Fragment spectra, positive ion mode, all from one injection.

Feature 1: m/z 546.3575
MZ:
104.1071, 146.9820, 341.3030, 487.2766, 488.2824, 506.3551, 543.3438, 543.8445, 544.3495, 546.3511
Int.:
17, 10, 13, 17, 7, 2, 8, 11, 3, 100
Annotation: Tentatively the lipid LPC 18:0 (C26H54NO7P, [M+Na]+). Estimated probability 0.51. RT 607 s.
Fragment ions: 104.1071 = C5H14NO+; 341.3030 = C21H41O3+; 487.2766 = C23H45NaO7P+ loss of C3H9N

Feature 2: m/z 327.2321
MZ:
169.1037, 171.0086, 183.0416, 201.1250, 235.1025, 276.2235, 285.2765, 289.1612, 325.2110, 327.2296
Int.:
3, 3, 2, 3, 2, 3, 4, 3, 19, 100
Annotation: Candidate ion formulas, none certain: C17H31N2O4+ 0.18. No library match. RT 587 s.

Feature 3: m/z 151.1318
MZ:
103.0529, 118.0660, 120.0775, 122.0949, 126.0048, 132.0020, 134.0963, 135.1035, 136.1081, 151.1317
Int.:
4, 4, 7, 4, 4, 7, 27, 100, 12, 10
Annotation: Best ion formula, uncertain: C10H16N+. What was isolated is the M+1 isotope of that ion. Estimated probability 0.73. RT 269 s.

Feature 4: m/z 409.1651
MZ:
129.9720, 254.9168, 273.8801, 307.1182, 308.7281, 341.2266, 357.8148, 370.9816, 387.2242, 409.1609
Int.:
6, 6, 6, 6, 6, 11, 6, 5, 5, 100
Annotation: Best ion formula, uncertain: C22H26NaO6+. This ion alone may not settle the call. RT 434 s.

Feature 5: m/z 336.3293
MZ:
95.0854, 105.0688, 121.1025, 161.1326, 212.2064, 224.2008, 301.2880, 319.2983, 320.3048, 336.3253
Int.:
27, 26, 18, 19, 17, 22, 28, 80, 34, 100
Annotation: Best ion formula, uncertain: C22H42NO+. A better scan would help confirm this. Estimated probability 0.69. RT 650 s.
Fragment ions: 95.0854 = C7H11+; 105.0688 = C8H9+; 121.1025 = C9H13+; 161.1326 = C12H17+; 224.2008 = C14H26NO+; 301.2880 = C22H37+ loss of H2O + NH3; 319.2983 = C22H39O+ loss of NH3; 336.3253 = precursor

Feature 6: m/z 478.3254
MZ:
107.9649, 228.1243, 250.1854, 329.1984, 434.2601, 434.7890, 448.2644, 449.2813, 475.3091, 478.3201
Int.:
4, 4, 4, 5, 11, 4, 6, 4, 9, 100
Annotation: Best ion formula, uncertain: C33H40N3+. A better scan would help confirm this. RT 606 s.

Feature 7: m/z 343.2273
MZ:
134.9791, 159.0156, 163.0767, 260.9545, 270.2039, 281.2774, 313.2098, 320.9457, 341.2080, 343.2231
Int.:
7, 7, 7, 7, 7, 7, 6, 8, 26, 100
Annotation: Best ion formula, uncertain: C20H32NaO3+. This ion alone may not settle the call. RT 529 s.

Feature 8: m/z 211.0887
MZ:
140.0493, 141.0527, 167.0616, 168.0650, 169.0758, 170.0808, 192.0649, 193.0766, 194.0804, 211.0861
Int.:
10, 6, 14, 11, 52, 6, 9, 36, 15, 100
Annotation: Ion C13H11N2O+, likely [M+H]+ of C13H10N2O; structure open. Estimated probability 0.85. RT 374 s.
Fragment ions: 140.0493 = C10H6N+ loss of C3H5NO; 167.0616 = C11H7N2+ loss of C2H4O; 169.0758 = C11H9N2+ loss of C2H2O; 193.0766 = C13H9N2+ loss of H2O
Chance of each structure for C13H10N2O [M+H]+: 1-acetyl beta carboline, CC(=O)c1nccc2c1[nH]c1ccccc12 (43%); none of these (57%)

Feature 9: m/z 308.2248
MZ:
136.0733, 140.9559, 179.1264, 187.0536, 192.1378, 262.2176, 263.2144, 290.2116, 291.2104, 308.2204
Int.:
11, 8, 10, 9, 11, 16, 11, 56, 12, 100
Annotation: Best ion formula, uncertain: C18H30NO3+. RT 326 s.

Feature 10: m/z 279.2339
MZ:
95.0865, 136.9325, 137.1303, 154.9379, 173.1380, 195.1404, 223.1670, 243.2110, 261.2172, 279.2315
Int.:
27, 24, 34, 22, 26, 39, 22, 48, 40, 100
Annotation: The ion is C18H31O2+. RT 558 s.

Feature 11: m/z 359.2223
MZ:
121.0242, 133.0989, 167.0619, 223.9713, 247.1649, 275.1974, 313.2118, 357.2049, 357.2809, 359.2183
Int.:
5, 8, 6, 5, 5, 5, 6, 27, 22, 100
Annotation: Best ion formula, uncertain: C20H32NaO4+. A better scan would help confirm this. RT 491 s.

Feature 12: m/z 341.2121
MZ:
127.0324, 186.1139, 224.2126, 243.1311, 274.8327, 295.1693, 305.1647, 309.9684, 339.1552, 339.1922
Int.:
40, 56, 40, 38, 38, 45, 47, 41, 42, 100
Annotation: Best ion formula, uncertain: C22H29O3+. A better scan would help confirm this. RT 550 s.

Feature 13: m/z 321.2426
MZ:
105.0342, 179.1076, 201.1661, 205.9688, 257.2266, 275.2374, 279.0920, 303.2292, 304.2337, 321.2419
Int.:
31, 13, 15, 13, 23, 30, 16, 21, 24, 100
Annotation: Ion C20H33O3+, likely [M+H]+ of C20H32O3; structure open. Some main peaks are unassigned, so the spectrum may be mixed. RT 573 s.

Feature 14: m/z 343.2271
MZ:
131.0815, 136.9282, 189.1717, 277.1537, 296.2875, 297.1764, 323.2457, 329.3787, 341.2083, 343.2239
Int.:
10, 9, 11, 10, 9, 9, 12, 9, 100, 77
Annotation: Best ion formula, uncertain: C20H32NaO3+. A better scan would help confirm this. RT 548 s.

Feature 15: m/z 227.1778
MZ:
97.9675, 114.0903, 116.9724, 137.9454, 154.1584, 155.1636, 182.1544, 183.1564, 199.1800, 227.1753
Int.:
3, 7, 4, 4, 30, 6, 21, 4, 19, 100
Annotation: Ion C12H23N2O2+, likely [M+H]+ of C12H22N2O2; structure open. Likely class: Carboxylic acids and derivatives. A better scan would help confirm this. Estimated probability 0.91. RT 279 s.
Fragment ions: 114.0903 = C6H12NO+; 154.1584 = C10H20N+ loss of C2H3NO2; 182.1544 = C11H20NO+ loss of CH3NO; 199.1800 = C11H23N2O+ loss of CO; 227.1753 = precursor
Chance of each structure for C12H22N2O2 [M+H]+: Cyclo(L-leucyl-leucyl), CC(C)CC1NC(=O)C(CC(C)C)NC1=O (44%); Cyclo-(Leu-Ile), CCC(C)C1N=C(O)C(CC(C)C)N=C1O (5%); cyclo(L-isoleucyl-isoleucyl), CCC(C)C1NC(=O)C(C(C)CC)NC1=O (4%); none of these (47%)

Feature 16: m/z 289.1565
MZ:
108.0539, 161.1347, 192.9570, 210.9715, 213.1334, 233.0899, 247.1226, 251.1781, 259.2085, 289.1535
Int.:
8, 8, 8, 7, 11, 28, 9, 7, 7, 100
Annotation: Best ion formula, uncertain: C12H27NaO4P+. A better scan would help confirm this. RT 533 s.

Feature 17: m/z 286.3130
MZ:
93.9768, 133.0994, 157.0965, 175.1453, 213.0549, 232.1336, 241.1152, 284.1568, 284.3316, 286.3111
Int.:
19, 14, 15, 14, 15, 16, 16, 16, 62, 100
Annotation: Best ion formula, uncertain: C18H40NO+. A better scan would help confirm this. Some main peaks are unassigned, so the spectrum may be mixed. RT 600 s.

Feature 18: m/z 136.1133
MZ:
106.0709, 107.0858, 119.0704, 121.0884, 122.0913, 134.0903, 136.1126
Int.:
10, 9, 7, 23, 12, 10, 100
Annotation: The ion is C9H14N+. A better scan would help confirm this. RT 599 s.

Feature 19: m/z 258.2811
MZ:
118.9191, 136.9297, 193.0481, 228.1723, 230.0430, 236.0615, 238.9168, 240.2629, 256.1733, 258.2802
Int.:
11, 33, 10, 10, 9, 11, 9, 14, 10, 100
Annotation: Best ion formula, uncertain: C16H36NO+. A better scan would help confirm this. RT 559 s.

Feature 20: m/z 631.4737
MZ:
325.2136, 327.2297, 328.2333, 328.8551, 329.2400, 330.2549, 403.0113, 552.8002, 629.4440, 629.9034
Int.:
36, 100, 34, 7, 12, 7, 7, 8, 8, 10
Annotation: Best ion formula, uncertain: C40H64NaO4+. A better scan would help confirm this. Estimated probability 0.69. RT 617 s.

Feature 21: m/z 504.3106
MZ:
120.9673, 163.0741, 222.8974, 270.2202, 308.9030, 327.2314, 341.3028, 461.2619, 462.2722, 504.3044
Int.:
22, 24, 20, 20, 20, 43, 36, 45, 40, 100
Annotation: Tentatively the lipid LPE 18:0 (C23H48NO7P, [M+Na]+). A better scan would help confirm this. Estimated probability 0.66. RT 603 s.
Fragment ions: 120.9673 = C2H2O4P+; 341.3028 = C21H41O3+; 461.2619 = C21H43NaO7P+ loss of C2H5N; 504.3044 = precursor

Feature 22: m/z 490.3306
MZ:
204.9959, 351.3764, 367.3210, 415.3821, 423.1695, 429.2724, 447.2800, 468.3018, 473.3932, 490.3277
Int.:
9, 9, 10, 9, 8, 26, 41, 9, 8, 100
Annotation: The ion is C23H50NNaO6P+. A better scan would help confirm this. RT 617 s.

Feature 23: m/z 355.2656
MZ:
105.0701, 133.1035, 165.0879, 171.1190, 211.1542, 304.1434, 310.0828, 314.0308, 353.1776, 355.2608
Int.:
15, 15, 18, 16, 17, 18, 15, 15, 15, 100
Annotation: Best ion formula, uncertain: C24H35O2+. A better scan would help confirm this. Some main peaks are unassigned, so the spectrum may be mixed. RT 424 s.

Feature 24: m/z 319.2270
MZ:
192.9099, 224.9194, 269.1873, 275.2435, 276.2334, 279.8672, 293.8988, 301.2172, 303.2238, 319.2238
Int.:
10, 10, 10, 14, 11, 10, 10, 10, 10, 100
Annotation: Best ion formula, uncertain: C20H31O3+. A better scan would help confirm this. RT 598 s.

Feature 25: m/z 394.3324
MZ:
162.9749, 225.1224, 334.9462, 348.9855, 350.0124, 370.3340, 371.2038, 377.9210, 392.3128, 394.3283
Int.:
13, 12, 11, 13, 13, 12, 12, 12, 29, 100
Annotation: The ion is C22H45NNaO3+. This ion alone may not settle the call. RT 583 s.

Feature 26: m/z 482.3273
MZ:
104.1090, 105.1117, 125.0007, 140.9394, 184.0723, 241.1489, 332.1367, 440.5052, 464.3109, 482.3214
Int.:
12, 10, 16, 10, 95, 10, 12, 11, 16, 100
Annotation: Losses from the precursor: H2O to 464.3109. Small ions: 105.1117 C3H13N4+. No formula scored well. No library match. RT 519 s.

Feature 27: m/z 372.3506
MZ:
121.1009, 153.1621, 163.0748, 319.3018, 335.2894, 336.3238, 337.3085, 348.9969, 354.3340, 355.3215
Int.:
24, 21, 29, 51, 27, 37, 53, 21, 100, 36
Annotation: Best ion formula, uncertain: C22H46NO3+. Estimated probability 0.84. RT 580 s.
Fragment ions: 121.1009 = C9H13+; 153.1621 = C11H21+; 319.3018 = C22H39O+ loss of 2 H2O + NH3; 336.3238 = C22H42NO+ loss of 2 H2O; 337.3085 = C22H41O2+ loss of H2O + NH3; 354.3340 = C22H44NO2+ loss of H2O; 355.3215 = C22H43O3+ loss of NH3

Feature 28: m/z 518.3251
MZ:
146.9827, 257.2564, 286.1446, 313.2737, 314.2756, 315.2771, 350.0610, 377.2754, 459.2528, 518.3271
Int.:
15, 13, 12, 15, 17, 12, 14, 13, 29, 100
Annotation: Best ion formula, uncertain: C24H50NNaO7P+. A better scan would help confirm this. RT 536 s.

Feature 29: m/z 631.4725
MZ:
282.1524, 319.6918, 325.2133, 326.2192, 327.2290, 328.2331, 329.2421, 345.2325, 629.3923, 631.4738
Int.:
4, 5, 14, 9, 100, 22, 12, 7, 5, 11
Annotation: Best ion formula, uncertain: C40H64NaO4+. A better scan would help confirm this. Estimated probability 0.69. RT 618 s.
Fragment ions: 329.2421 = C20H34NaO2+; 631.4738 = precursor

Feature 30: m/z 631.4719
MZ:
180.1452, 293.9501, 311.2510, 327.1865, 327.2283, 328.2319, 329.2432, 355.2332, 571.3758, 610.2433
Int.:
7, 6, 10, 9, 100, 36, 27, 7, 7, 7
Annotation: Best ion formula, uncertain: C40H64NaO4+. A better scan would help confirm this. Estimated probability 0.69. RT 635 s.

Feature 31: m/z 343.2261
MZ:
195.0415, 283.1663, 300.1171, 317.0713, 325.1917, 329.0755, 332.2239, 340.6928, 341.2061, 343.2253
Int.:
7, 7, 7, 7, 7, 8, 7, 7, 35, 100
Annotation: Best ion formula, uncertain: C20H32NaO3+. This ion alone may not settle the call. RT 530 s.

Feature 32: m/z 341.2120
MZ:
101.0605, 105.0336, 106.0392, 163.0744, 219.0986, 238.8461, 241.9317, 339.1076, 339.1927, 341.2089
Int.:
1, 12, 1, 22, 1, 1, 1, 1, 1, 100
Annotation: Best ion formula, uncertain: C22H29O3+. Estimated probability 0.57. RT 584 s.
Fragment ions: 101.0605 = C5H9O2+; 105.0336 = C7H5O+; 163.0744 = C10H11O2+; 219.0986 = C13H15O3+; 341.2089 = precursor

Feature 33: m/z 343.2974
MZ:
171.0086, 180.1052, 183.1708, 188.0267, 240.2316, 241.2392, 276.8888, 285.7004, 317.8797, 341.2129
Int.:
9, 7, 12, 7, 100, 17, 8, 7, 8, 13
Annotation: Best ion formula, uncertain: C19H39N2O3+. Likely class: Carboxylic acids and derivatives. Estimated probability 0.90. RT 421 s.
Fragment ions: 240.2316 = C15H30NO+

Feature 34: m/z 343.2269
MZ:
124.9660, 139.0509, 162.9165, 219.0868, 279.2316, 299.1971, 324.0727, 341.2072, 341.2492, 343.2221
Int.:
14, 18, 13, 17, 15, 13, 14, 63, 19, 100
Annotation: Best ion formula, uncertain: C20H32NaO3+. A better scan would help confirm this. RT 563 s.

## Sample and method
Species: Veillonella oral taxon 158
MS platform: maXis
Material: biofilm extract
Study: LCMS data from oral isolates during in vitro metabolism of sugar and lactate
